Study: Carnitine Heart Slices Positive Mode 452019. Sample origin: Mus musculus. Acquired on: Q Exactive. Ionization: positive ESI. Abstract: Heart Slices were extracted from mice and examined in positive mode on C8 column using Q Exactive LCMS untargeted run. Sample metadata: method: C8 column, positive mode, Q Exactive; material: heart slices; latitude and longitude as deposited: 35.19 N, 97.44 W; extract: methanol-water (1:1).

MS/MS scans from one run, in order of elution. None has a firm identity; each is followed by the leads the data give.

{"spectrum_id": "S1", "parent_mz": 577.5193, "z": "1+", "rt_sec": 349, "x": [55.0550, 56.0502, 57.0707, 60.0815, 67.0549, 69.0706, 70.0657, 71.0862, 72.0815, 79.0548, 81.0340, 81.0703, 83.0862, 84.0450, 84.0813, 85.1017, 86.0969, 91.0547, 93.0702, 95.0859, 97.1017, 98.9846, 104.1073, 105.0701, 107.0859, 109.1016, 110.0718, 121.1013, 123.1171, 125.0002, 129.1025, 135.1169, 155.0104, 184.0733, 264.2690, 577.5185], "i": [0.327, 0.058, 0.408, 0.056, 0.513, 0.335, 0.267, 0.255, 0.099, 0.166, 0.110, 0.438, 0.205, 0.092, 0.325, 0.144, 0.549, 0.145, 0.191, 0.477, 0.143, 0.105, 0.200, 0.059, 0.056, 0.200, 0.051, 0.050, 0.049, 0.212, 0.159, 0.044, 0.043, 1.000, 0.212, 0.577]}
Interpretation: Small ions: 109.1016 C8H13+, 107.0859 C8H11+, 105.0701 C8H9+, 104.1073 C5H14NO+, 97.1017 C7H13+, 95.0859 C7H11+, 93.0702 C7H9+, 91.0547 C7H7+, 86.0969 C5H12N+, 85.1017 C6H13+, 84.0813 C5H10N+, 84.0450 C4H6NO+, 83.0862 C6H11+, 81.0703 C6H9+, 81.0340 C5H5O+, 79.0548 C6H7+, 72.0815 C4H10N+, 71.0862 C5H11+, 70.0657 C4H8N+, 69.0706 C5H9+, 67.0549 C5H7+, 60.0815 C3H10N+, 57.0707 C4H9+, 56.0502 C3H6N+, 55.0550 C4H7+.

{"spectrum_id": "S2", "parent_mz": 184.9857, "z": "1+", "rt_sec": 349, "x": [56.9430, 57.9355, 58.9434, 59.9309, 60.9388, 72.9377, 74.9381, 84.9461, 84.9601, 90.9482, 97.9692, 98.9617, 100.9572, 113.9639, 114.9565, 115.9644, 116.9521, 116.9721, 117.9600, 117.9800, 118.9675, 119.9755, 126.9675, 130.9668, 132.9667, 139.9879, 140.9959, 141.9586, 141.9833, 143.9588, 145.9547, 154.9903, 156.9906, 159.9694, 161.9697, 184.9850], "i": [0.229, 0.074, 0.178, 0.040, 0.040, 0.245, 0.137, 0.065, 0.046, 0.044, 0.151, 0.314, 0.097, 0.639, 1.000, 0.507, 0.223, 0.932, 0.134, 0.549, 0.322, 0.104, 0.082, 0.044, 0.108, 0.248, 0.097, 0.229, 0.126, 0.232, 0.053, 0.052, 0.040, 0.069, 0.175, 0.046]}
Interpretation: Likely inorganic or metal-containing ion.

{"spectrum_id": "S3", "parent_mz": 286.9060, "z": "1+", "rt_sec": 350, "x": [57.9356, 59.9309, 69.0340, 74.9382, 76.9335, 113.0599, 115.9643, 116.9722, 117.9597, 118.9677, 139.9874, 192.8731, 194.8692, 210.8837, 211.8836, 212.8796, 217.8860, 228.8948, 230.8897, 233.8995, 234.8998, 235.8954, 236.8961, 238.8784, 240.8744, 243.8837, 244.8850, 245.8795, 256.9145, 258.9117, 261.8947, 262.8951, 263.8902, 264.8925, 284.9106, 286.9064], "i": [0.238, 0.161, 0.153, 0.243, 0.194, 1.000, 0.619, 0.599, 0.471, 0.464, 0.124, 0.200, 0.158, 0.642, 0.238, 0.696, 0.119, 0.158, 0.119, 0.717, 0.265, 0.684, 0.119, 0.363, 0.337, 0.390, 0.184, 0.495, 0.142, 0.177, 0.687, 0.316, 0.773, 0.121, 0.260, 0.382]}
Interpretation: Likely inorganic or metal-containing ion.

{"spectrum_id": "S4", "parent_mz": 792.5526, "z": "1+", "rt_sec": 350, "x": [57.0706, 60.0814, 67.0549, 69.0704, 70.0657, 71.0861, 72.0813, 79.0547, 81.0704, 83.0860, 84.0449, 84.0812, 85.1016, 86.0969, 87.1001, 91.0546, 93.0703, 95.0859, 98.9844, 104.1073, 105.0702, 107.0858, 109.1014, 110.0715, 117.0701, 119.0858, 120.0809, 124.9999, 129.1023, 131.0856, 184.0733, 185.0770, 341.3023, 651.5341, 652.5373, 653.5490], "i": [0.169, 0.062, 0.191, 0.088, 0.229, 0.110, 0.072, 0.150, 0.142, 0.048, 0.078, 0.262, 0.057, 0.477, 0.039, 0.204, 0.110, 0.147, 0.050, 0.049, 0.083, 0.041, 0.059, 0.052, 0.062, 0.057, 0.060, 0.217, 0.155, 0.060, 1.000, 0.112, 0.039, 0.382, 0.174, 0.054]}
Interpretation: Composition C45H79NO8P+; not identified further. Class: Glycerophospholipids. A better scan would help confirm this.
Annotated peaks: m/z 57.0706 C4H9+ | m/z 60.0814 C3H10N+ | m/z 67.0549 C5H7+ | m/z 69.0704 C5H9+ | m/z 70.0657 C4H8N+ | m/z 71.0861 C5H11+ | m/z 72.0813 C4H10N+ | m/z 79.0547 C6H7+ | m/z 81.0704 C6H9+ | m/z 83.0860 C6H11+ | m/z 84.0449 C4H6NO+ | m/z 84.0812 C5H10N+ | m/z 85.1016 C6H13+ | m/z 86.0969 C5H12N+ | m/z 91.0546 C7H7+ | m/z 93.0703 C7H9+ | m/z 95.0859 C7H11+ | m/z 98.9844 H4O4P+ | m/z 104.1073 C5H14NO+ | m/z 105.0702 C8H9+ | m/z 107.0858 C8H11+ | m/z 109.1014 C8H13+ | m/z 117.0701 C9H9+ | m/z 119.0858 C9H11+ | m/z 120.0809 C8H10N+ | m/z 124.9999 C2H6O4P+ | m/z 131.0856 C10H11+ | m/z 184.0733 C5H15NO4P+ | m/z 653.5490 C43H73O4+

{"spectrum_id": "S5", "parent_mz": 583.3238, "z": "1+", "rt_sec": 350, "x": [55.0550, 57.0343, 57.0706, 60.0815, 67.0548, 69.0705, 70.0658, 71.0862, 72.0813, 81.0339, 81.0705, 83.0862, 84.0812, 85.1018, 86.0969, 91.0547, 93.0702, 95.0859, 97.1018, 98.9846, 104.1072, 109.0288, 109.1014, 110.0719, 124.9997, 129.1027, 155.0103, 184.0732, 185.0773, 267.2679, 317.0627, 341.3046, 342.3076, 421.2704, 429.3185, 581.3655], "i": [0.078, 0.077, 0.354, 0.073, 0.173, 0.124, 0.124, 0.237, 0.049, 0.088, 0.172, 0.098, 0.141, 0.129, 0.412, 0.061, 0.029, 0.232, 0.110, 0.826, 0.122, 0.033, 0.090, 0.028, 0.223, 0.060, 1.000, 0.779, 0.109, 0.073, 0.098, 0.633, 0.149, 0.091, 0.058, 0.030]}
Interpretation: Small ions: 129.1027 C6H13N2O+, 109.1014 C8H13+, 104.1072 C5H14NO+, 97.1018 C7H13+, 95.0859 C7H11+, 91.0547 C7H7+, 86.0969 C5H12N+, 85.1018 C6H13+, 84.0812 C5H10N+, 83.0862 C6H11+, 81.0705 C6H9+, 81.0339 C5H5O+, 71.0862 C5H11+, 70.0658 C4H8N+, 69.0705 C5H9+, 67.0548 C5H7+, 60.0815 C3H10N+, 57.0706 C4H9+, 57.0343 C3H5O+, 55.0550 C4H7+.

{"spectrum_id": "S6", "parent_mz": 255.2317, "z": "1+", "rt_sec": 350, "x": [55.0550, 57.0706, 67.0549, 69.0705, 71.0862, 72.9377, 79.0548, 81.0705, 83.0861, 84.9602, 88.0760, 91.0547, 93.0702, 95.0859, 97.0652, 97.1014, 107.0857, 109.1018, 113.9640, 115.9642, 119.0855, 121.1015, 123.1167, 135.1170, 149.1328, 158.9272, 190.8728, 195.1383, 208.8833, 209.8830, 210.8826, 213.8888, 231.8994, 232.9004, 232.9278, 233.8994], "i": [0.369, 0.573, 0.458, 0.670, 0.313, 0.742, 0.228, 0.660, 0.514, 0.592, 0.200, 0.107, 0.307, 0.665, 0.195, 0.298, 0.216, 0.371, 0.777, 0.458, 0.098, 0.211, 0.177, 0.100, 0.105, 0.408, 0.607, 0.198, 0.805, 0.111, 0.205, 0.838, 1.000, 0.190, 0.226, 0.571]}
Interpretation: Composition C16H31O2+; not identified further. A better scan would help confirm this. Some main peaks are unassigned, so the spectrum may be mixed.

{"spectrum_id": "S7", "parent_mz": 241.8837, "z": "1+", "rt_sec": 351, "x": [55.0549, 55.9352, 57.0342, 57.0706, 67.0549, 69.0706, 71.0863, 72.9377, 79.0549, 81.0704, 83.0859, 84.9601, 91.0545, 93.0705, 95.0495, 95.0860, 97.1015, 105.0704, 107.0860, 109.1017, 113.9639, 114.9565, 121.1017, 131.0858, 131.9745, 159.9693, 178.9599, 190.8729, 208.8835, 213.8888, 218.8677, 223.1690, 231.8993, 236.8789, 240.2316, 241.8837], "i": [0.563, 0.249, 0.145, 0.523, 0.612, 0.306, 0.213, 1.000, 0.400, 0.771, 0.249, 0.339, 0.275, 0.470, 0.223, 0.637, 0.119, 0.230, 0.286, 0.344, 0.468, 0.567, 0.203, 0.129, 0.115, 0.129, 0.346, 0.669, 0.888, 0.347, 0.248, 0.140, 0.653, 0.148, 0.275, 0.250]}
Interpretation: Precursor loses CO to 213.8888.

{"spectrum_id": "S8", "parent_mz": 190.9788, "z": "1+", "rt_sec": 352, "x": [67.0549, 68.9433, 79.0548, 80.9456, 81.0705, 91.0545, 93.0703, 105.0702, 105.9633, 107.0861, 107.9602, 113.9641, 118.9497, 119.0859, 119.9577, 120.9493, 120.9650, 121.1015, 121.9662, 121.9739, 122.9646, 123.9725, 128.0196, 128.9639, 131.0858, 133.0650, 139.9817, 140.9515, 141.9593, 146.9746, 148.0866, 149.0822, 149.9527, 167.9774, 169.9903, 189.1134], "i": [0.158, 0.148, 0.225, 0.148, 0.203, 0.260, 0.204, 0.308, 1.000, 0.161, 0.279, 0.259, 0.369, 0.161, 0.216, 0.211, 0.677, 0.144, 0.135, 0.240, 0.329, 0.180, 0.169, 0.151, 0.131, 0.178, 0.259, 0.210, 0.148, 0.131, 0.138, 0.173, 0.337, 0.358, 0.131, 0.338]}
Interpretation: Likely inorganic or metal-containing ion.

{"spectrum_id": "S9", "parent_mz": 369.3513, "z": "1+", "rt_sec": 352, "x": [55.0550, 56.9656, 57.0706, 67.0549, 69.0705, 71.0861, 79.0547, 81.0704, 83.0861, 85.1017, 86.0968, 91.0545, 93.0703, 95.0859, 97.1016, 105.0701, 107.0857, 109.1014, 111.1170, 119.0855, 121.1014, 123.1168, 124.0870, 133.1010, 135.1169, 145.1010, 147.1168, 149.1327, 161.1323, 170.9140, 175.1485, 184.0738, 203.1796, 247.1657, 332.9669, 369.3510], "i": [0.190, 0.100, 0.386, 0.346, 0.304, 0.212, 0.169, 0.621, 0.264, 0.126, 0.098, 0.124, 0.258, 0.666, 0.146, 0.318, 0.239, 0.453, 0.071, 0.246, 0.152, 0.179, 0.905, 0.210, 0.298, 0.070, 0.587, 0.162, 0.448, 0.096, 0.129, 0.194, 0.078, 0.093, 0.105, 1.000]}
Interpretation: Small ions: 161.1323 C12H17+, 149.1327 C11H17+, 147.1168 C11H15+, 145.1010 C11H13+, 135.1169 C10H15+, 133.1010 C10H13+, 124.0870 C6H10N3+, 123.1168 C9H15+, 121.1014 C9H13+, 119.0855 C9H11+, 111.1170 C8H15+, 109.1014 C8H13+, 107.0857 C8H11+, 105.0701 C8H9+, 97.1016 C7H13+, 95.0859 C7H11+, 93.0703 C7H9+, 91.0545 C7H7+, 86.0968 C5H12N+, 85.1017 C6H13+, 83.0861 C6H11+, 81.0704 C6H9+, 79.0547 C6H7+, 71.0861 C5H11+, 69.0705 C5H9+, 67.0549 C5H7+, 57.0706 C4H9+, 55.0550 C4H7+.

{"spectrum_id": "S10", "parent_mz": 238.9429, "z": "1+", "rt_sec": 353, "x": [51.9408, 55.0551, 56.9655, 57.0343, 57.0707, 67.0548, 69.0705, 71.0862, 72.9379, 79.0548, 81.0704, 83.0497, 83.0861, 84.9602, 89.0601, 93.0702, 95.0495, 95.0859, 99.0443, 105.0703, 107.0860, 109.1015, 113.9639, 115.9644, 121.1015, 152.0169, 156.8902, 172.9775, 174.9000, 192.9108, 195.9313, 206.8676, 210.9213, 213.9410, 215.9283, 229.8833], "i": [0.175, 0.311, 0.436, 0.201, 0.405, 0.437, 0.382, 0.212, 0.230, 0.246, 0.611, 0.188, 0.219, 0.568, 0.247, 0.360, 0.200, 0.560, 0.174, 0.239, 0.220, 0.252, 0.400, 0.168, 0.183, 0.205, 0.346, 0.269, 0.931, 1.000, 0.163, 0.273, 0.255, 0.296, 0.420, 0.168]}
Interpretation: No confident match or formula.

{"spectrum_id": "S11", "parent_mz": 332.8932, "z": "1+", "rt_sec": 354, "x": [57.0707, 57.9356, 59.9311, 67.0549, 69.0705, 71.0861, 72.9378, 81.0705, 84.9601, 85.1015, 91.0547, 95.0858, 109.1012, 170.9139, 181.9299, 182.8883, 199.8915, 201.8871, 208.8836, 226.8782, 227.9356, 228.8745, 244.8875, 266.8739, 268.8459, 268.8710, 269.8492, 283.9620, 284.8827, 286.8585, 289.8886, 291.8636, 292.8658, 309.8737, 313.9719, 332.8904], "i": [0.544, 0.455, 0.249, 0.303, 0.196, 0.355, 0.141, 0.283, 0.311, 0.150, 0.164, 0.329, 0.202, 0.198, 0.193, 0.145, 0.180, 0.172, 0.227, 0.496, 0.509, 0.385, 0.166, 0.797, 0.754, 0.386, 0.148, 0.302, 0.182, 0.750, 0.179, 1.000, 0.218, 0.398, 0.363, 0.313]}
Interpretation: Likely inorganic or metal-containing ion.

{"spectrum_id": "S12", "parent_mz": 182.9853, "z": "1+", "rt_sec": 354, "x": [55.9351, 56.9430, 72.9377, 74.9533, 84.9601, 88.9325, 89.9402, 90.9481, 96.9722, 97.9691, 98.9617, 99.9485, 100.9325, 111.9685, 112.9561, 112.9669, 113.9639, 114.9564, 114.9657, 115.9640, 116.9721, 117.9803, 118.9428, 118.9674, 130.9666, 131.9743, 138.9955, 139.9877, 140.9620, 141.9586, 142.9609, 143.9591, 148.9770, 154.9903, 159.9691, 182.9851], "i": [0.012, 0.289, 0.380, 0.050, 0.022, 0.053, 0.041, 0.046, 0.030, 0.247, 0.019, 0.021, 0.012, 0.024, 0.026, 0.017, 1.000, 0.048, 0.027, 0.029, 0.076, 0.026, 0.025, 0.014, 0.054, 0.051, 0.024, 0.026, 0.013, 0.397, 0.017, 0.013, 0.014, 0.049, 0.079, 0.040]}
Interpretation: Likely inorganic or metal-containing ion.

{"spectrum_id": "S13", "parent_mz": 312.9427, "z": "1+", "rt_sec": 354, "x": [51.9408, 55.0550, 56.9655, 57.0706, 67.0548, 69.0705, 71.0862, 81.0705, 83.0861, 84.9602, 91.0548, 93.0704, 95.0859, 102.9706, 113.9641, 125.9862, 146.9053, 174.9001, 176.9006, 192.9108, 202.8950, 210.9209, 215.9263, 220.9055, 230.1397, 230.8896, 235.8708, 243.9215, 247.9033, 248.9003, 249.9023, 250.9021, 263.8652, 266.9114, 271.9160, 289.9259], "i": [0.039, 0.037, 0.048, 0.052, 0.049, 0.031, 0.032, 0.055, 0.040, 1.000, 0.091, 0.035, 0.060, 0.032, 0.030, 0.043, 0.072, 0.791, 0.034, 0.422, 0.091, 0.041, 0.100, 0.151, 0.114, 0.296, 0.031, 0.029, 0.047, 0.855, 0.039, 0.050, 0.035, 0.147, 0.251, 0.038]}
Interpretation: Likely inorganic or metal-containing ion.

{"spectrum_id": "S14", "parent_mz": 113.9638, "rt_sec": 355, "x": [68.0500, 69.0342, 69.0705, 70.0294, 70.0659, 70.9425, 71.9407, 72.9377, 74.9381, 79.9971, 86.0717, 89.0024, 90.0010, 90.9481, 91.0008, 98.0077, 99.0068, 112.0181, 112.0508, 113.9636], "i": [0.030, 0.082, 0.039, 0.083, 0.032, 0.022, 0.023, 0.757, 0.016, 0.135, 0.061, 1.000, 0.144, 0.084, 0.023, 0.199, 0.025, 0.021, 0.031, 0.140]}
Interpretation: Likely inorganic or metal-containing ion. A better scan would help confirm this.

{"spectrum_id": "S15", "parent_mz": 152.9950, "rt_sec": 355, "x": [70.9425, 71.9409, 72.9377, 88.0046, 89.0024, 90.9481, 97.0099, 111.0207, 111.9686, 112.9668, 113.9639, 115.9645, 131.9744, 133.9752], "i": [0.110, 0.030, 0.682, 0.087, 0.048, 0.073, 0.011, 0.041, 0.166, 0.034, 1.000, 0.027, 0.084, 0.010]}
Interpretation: Likely inorganic or metal-containing ion.

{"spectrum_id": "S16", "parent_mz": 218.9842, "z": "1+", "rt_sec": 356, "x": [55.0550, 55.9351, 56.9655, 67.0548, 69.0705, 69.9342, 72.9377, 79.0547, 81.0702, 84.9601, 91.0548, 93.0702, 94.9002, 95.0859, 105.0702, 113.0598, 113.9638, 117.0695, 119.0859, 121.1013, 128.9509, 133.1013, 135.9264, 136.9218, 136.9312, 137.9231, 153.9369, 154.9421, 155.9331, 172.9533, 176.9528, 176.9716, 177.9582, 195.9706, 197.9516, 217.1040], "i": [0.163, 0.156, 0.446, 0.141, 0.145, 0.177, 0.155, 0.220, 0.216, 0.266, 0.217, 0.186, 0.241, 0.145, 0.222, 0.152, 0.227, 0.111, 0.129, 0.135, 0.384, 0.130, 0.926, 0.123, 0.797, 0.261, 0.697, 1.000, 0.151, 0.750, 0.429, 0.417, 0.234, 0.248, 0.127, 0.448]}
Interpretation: Likely inorganic or metal-containing ion.
